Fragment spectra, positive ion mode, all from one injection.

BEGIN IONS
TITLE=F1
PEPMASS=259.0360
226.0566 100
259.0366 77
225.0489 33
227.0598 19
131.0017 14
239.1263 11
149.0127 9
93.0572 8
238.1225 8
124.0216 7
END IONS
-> Likely formula C13H10N2S2 ([M+H]+, ion C13H11N2S2+). (p = 0.87). Elutes at 18.3 min.
Candidates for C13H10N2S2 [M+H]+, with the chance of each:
- 2-(pyridin-2-ylmethylsulfanyl)-1,3-benzothiazole, c1ccc(CSc2nc3ccccc3s2)nc1 (31%)
- 2-(pyridin-4-ylmethylsulfanyl)-1,3-benzothiazole, c1ccc2sc(SCc3ccncc3)nc2c1 (7%)
- 2-(pyridin-3-ylmethylsulfanyl)-1,3-benzothiazole, c1cncc(CSc2nc3ccccc3s2)c1 (4%)
- none of these (58%)
Peak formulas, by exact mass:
- 124.0216: C6H6NS+ (loss of C7H5NS)
- 225.0489: C13H9N2S+ (loss of H2S)
- 226.0566: C13H10N2S+•
- 259.0366: C13H11N2S2+ (precursor)

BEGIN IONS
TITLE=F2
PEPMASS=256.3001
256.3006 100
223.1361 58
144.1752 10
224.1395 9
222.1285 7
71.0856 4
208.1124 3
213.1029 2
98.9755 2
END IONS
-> Best ion formula, uncertain: C17H38N+. Elutes at 19.2 min.

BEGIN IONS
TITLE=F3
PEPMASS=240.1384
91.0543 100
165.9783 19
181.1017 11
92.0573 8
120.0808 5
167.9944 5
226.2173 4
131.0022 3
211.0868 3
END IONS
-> Best ion formula, uncertain: C16H18NO+. The call may need more than this one scan. (p = 0.65). Elutes at 19.1 min.
Peak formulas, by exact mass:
- 91.0543: C7H7+ (loss of C9H11NO)
- 120.0808: C8H10N+ (loss of C8H8O)
- 181.1017: C14H13+ (loss of C2H5NO)

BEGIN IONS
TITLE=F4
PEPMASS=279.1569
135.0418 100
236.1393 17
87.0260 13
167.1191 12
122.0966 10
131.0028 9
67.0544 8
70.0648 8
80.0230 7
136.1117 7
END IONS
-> Best ion formula, uncertain: C14H24NaO4+. (p = 0.51). Elutes at 17.4 min.
Peak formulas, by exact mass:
- 67.0544: C5H7+
- 135.0418: C6H8NaO2+ (loss of C8H16O2)

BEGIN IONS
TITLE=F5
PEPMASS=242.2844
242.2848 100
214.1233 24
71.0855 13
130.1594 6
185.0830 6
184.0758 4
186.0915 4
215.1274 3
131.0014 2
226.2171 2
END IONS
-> Ion formula C16H36N+; adduct and structure open. Elutes at 18.6 min.

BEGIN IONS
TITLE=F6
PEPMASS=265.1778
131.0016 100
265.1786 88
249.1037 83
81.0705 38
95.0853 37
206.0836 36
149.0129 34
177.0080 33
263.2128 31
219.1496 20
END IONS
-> Best ion formula, uncertain: C16H25O3+. The call may need more than this one scan. Some main peaks are unassigned, so the spectrum may be mixed. Elutes at 17.8 min.

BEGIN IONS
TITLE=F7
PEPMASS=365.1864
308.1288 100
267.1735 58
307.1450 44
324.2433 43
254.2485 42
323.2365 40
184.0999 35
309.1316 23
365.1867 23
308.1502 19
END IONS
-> Likely formula C22H24N2O3 ([M+H]+, ion C22H25N2O3+). (p = 0.80). Elutes at 18.6 min.
Peak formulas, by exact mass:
- 184.0999: C12H12N2+•
- 267.1735: C19H23O+ (loss of C3H2N2O2)
- 307.1450: C19H19N2O2+ (loss of C3H6O)
- 308.1288: C19H18NO3+ (loss of C3H7N)
- 365.1867: C22H25N2O3+ (precursor)

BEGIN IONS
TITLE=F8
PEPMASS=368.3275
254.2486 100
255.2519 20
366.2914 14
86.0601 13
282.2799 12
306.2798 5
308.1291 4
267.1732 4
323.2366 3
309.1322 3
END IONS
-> Fragments with one fitting formula: 86.0601 C4H8NO+. Ranked ion formulas (unconfirmed): C21H42N3O2+ (48% of fragment height). Elutes at 18.7 min.

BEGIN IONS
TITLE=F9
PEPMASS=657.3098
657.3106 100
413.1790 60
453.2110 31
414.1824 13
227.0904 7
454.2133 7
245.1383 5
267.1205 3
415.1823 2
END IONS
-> Best ion formula, uncertain: C30H50NaO14+. (p = 0.51). Elutes at 18.2 min.
Peak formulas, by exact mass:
- 227.0904: C9H16NaO5+
- 245.1383: C12H21O5+
- 267.1205: C12H20NaO5+
- 657.3106: C30H50NaO14+ (precursor)

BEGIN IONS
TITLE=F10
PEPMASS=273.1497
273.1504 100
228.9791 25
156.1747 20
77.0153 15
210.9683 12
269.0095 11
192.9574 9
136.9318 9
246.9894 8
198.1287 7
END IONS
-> Not annotated. Elutes at 19.4 min.

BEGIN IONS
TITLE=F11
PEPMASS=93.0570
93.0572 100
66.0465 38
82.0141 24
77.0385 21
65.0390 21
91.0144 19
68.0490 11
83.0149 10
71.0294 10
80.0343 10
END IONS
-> Mass differences fit HCN to 66.0465. Fragments with one fitting formula: 77.0385 C6H5+, 65.0390 C5H5+. Elutes at 17.7 min.

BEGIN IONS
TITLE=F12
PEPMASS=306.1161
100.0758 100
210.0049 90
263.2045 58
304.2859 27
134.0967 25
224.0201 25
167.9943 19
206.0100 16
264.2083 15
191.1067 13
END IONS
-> Fragments with one fitting formula: 134.0967 C9H12N+. Elutes at 17.2 min.

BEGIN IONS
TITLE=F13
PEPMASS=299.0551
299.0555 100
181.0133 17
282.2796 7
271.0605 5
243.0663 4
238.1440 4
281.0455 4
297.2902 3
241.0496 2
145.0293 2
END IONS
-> Likely formula C16H10O6 ([M+H]+, ion C16H11O6+). (p = 0.85). Elutes at 18.7 min.
Candidates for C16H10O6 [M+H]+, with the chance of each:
- Irilone, O=c1c(-c2ccc(O)cc2)coc2cc3c(c(O)c12)OCO3 (33%)
- Irisone B, O=c1c(-c2ccccc2O)coc2cc3c(c(O)c12)OCO3 (23%)
- O=c1c(-c2cc3c(cc2O)OCO3)coc2cc(O)ccc12 (6%)
- none of these (38%)
Peak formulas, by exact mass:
- 145.0293: C9H5O2+ (loss of C7H6O4)
- 181.0133: C8H5O5+ (loss of C8H6O)
- 241.0496: C14H9O4+ (loss of C2H2O2)
- 243.0663: C14H11O4+ (loss of C2O2)
- 271.0605: C15H11O5+ (loss of CO)
- 281.0455: C16H9O5+ (loss of H2O)
- 299.0555: C16H11O6+ (precursor)

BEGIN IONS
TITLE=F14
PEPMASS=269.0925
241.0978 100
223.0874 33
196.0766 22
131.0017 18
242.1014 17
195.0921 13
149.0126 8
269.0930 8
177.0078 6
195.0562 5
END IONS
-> Mass differences fit CO to 241.0978, CH2O2 to 223.0874, C2H2O3 to 195.0921. Ranked ion formulas (unconfirmed): C15H13N2O3+ (60% of fragment height). The first would be C15H12N2O3 as [M+H]+. If C15H13N2O3+: fragment formulas: 241.0978 C14H13N2O2+, 223.0874 C14H11N2O+, 196.0766 C13H10NO+, 195.0921 C13H11N2+, 195.0562 C12H7N2O+. Elutes at 18.0 min.

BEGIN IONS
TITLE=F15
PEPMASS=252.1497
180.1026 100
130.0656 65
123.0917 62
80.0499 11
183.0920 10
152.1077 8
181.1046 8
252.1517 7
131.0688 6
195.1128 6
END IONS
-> Best ion formula, uncertain: C16H18N3+. (p = 0.59). Elutes at 17.2 min.
Peak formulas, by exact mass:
- 80.0499: C5H6N+ (loss of C11H12N2)
- 123.0917: C7H11N2+ (loss of C9H7N)
- 130.0656: C9H8N+ (loss of C7H10N2)
- 183.0920: C12H11N2+ (loss of C4H7N)
- 252.1517: C16H18N3+ (precursor)

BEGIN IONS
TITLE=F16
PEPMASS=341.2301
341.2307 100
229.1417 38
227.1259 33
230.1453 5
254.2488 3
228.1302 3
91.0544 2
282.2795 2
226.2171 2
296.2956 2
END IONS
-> Fragments with one fitting formula: 91.0544 C7H7+. Elutes at 18.9 min.

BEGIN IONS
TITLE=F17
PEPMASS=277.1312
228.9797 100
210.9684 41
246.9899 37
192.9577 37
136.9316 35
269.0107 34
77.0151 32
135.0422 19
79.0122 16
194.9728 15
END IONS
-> Likely iron adduct ion: FeC11H27NO3+. (p = 0.78). Elutes at 19.6 min.

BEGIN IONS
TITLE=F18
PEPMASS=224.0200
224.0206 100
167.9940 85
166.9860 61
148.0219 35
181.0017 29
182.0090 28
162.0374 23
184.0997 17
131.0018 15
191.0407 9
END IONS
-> [M+H]+ of C10H9NOS2, probably 1-(1,3-benzothiazol-2-ylsulfanyl)propan-2-one, CC(=O)CSc1nc2ccccc2s1. (p = 0.72). Elutes at 18.2 min.
Candidates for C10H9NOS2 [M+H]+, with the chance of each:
- 1-(1,3-benzothiazol-2-ylsulfanyl)propan-2-one, CC(=O)CSc1nc2ccccc2s1 (72%)
- none of these (28%)
Peak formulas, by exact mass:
- 148.0219: C8H6NS+ (loss of C2H4OS)
- 162.0374: C9H8NS+ (loss of CH2OS)
- 166.9860: C7H5NS2+•
- 167.9940: C7H6NS2+ (piece *Sc1nc2ccccc2s1)
- 181.0017: C8H7NS2+•
- 182.0090: C8H8NS2+ (loss of C2H2O)
- 191.0407: C10H9NOS+•
- 224.0206: C10H10NOS2+ (precursor)

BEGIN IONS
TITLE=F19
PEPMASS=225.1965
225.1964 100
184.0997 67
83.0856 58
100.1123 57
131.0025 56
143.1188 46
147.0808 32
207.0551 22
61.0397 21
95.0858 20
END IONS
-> Best ion formula, uncertain: C13H25N2O+. Elutes at 17.9 min.

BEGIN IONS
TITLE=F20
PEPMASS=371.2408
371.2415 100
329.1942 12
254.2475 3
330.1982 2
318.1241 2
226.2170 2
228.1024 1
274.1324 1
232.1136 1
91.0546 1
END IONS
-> Mass differences fit C3H6 to 329.1942. Fragments with one fitting formula: 91.0546 C7H7+. Elutes at 17.5 min.

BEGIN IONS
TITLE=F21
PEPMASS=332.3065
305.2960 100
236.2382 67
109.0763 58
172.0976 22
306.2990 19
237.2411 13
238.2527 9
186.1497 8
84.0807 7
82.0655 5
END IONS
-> Mass differences fit HCN to 305.2960. Fragments with one fitting formula: 109.0763 C6H9N2+, 84.0807 C5H10N+, 82.0655 C5H8N+. Ranked ion formulas (unconfirmed): C21H38N3+ (61% of fragment height). Elutes at 18.4 min.

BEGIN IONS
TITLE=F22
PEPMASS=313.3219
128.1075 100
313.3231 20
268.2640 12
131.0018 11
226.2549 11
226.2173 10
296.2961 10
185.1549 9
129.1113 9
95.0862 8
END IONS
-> Best ion formula, uncertain: C19H41N2O+. (p = 0.61). Elutes at 17.8 min.
Peak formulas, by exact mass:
- 95.0862: C7H11+
- 128.1075: C7H14NO+ (loss of C12H27N)
- 226.2173: C14H28NO+ (loss of C5H13N)
- 268.2640: C17H34NO+ (loss of C2H7N)
- 296.2961: C19H38NO+ (loss of NH3)
- 313.3231: C19H41N2O+ (precursor)

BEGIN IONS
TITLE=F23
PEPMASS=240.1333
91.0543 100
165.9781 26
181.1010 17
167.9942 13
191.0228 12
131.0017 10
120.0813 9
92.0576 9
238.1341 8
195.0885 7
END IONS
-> Fragments with one fitting formula: 120.0813 C8H10N+, 91.0543 C7H7+. Ranked ion formulas (unconfirmed): C11H18N3O3+ (36% of fragment height). Elutes at 19.1 min.

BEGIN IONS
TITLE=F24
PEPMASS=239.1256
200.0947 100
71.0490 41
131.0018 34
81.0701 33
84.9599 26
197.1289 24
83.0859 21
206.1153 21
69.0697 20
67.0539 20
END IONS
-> Fragments with one fitting formula: 83.0859 C6H11+, 81.0701 C6H9+, 69.0697 C5H9+, 67.0539 C5H7+. Elutes at 17.5 min.

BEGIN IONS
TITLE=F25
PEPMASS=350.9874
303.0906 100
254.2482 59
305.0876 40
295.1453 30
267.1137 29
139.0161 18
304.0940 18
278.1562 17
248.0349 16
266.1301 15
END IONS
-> Unknown. Elutes at 19.5 min.

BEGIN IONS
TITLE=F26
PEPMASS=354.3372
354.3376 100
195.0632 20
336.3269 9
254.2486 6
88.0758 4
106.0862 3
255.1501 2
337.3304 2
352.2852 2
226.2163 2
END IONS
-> Best ion formula, uncertain: C22H44NO2+. Elutes at 19.6 min.

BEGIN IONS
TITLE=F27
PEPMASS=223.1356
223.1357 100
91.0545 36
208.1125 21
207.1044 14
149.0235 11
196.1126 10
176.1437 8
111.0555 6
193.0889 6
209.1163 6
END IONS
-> Unknown. Elutes at 19.1 min.

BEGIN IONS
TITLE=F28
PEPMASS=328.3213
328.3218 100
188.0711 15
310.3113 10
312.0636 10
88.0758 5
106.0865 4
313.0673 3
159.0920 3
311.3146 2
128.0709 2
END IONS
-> Ion formula C20H42NO2+; adduct and structure open. Elutes at 18.8 min.

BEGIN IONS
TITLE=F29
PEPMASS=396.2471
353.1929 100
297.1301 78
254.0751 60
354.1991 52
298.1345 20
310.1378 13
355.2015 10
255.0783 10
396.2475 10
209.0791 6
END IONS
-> Best ion formula, uncertain: C24H34N3S+. (p = 0.65). Elutes at 19.1 min.
Peak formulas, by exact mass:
- 254.0751: C14H12N3S+ (loss of C10H22)
- 297.1301: C17H19N3S+•
- 310.1378: C18H20N3S+ (loss of C6H14)
- 353.1929: C21H27N3S+•
- 354.1991: C21H28N3S+ (loss of C3H6)
- 396.2475: C24H34N3S+ (precursor)

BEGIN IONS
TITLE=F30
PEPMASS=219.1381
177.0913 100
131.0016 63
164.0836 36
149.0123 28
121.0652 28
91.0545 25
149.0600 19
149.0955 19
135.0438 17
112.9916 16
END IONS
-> Likely formula C14H18O2 ([M+H]+, ion C14H19O2+). (p = 0.89). Elutes at 18.0 min.
Peak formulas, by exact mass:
- 91.0545: C7H7+ (loss of C7H12O2)
- 121.0652: C8H9O+ (loss of C6H10O)
- 135.0438: C8H7O2+ (loss of C6H12)
- 149.0600: C9H9O2+ (loss of C5H10)
- 149.0955: C10H13O+ (loss of C4H6O)
- 164.0836: C10H12O2+•
- 177.0913: C11H13O2+ (loss of C3H6)

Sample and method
Mass spectrometer: maXis
Preparation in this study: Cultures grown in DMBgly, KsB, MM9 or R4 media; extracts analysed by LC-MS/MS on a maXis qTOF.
Sample metadata: run type: medium control; medium: R4
Dataset: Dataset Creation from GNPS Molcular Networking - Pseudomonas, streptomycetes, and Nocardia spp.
